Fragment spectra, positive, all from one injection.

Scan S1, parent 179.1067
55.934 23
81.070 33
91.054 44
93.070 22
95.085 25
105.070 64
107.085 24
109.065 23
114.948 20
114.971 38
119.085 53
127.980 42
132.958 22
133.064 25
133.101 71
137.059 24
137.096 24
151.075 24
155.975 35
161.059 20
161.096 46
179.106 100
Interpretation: Ion C11H15O2+, likely [M+H]+ of C11H14O2; structure open. Estimated probability 0.72. RT = 0.2 min.
Structure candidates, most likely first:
19% Loliolide, CC1(C)CC(O)CC2(C)OC(=O)C=C12 as [M+H-H2O]+
4% 4a,7-dimethyl-6,8a-dihydro-5H-chromen-2-one, CC1=CC2OC(=O)C=CC2(C)CC1 as [M+H]+
77% none of these
Peaks:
m/z 81.070 C6H9+
m/z 91.054 C7H7+
m/z 93.070 C7H9+
m/z 95.085 C7H11+
m/z 105.070 C8H9+
m/z 107.085 C8H11+
m/z 109.065 C7H9O+
m/z 119.085 C9H11+
m/z 133.064 C9H9O+
m/z 133.101 C10H13+
m/z 137.059 C8H9O2+
m/z 137.096 C9H13O+
m/z 151.075 C9H11O2+
m/z 161.096 C11H13O+
m/z 179.106 C11H15O2+ (precursor)

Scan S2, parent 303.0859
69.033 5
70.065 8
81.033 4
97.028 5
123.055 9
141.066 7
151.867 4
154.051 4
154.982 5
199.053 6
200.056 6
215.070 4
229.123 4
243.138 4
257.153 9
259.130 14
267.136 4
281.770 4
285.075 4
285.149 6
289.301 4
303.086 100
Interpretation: Losses from the precursor: H2O to 285.075. Low-mass fragments fit 141.066 C6H9N2O2+, 123.055 C6H7N2O+, 97.028 C5H5O2+, 81.033 C5H5O+, 70.065 C4H8N+, 69.033 C4H5O+. RT = 0.7 min

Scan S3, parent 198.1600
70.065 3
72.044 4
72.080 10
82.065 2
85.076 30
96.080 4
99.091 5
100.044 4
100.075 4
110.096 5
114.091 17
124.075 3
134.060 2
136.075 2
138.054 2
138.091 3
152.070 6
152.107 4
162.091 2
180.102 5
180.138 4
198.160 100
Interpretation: Ion C10H20N3O+, likely [M+H]+ of C10H19N3O; structure open. Estimated probability 0.77. RT = 0.7 min.
Peaks:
m/z 70.065 C4H8N+
m/z 72.044 C3H6NO+
m/z 72.080 C4H10N+
m/z 82.065 C5H8N+
m/z 85.076 C4H9N2+
m/z 96.080 C6H10N+
m/z 99.091 C5H11N2+
m/z 100.075 C5H10NO+
m/z 110.096 C7H12N+
m/z 114.091 C6H12NO+
m/z 124.075 C7H10NO+
m/z 138.091 C8H12NO+
m/z 152.107 C9H14NO+
m/z 198.160 C10H20N3O+ (precursor)

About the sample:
Instrument: Orbitrap Fusion Lumos
Method: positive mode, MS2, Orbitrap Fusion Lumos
Material: algal extract
Project: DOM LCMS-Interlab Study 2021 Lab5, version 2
